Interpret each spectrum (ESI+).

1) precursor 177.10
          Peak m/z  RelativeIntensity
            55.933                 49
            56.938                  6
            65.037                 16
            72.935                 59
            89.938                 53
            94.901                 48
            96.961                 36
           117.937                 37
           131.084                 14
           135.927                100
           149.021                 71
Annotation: Reads as inorganic or metal-containing ion. A better scan would help confirm this. RT 10.8 min.

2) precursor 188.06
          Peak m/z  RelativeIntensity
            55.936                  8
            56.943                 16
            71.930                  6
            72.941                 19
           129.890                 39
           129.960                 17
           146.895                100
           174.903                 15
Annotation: Reads as inorganic or metal-containing ion. RT 10.8 min.

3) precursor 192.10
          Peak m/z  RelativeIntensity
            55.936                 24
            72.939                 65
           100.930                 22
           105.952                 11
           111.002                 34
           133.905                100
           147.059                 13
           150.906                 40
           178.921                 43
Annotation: Reads as inorganic or metal-containing ion. A better scan would help confirm this. RT 10.8 min.

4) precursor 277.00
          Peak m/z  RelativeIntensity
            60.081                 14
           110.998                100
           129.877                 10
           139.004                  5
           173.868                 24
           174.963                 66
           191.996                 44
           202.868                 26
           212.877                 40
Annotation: Reads as inorganic or metal-containing ion. A better scan would help confirm this. RT 10.8 min.

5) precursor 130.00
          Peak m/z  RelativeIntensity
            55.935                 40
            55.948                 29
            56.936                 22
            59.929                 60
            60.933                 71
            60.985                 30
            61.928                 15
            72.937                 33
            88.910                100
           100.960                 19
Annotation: Reads as inorganic or metal-containing ion. RT 10.8 min.

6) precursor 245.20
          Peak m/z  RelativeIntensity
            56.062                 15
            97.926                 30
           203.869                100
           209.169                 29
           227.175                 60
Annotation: Reads as inorganic or metal-containing ion. A better scan would help confirm this. RT 10.8 min.

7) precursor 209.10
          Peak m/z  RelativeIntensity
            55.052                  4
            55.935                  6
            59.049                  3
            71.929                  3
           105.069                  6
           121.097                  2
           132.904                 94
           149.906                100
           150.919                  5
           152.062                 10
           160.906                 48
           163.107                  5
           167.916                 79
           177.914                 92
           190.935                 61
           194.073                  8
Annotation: Reads as inorganic or metal-containing ion. RT 10.8 min.

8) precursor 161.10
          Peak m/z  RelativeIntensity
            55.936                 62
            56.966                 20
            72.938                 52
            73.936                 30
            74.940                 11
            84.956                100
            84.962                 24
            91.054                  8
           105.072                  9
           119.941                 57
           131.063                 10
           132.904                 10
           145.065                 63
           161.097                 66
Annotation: Reads as inorganic or metal-containing ion. A better scan would help confirm this. RT 10.8 min.

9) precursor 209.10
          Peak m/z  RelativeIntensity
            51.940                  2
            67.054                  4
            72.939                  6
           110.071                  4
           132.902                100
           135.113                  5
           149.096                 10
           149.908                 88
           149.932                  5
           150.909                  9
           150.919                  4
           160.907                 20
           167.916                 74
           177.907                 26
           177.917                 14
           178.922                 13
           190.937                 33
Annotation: Reads as inorganic or metal-containing ion. RT 10.8 min.

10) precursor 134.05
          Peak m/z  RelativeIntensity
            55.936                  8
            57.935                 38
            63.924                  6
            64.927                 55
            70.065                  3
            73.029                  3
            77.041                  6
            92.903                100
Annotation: Reads as inorganic or metal-containing ion. RT 10.8 min.

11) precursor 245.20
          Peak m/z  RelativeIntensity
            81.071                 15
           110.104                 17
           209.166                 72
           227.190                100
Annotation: Reads as inorganic or metal-containing ion. A better scan would help confirm this. RT 10.8 min.

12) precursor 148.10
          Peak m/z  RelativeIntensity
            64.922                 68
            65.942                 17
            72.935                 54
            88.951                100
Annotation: Reads as inorganic or metal-containing ion. A better scan would help confirm this. RT 10.8 min.

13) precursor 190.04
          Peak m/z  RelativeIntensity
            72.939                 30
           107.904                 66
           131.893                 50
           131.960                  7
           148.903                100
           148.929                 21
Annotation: Reads as inorganic or metal-containing ion. RT 10.8 min.

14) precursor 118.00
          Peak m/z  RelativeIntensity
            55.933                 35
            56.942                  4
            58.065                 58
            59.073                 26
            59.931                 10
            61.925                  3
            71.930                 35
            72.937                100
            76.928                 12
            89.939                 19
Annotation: Reads as inorganic or metal-containing ion. RT 10.8 min.

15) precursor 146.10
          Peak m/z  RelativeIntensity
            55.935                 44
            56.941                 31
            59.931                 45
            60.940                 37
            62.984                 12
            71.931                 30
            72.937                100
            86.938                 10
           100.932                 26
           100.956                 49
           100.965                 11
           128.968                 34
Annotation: Reads as inorganic or metal-containing ion. RT 10.8 min.

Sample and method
Organism or sample type: Mus musculus
MS platform: ABI Sciex 5600 TripleTOF
Run details: material: serum; genotype: wild type; treatment: untreated control; chromatography: Reversed phase; ACQUITY UPLC BEH C18 (100 x 2.1mm,1.7um)
Data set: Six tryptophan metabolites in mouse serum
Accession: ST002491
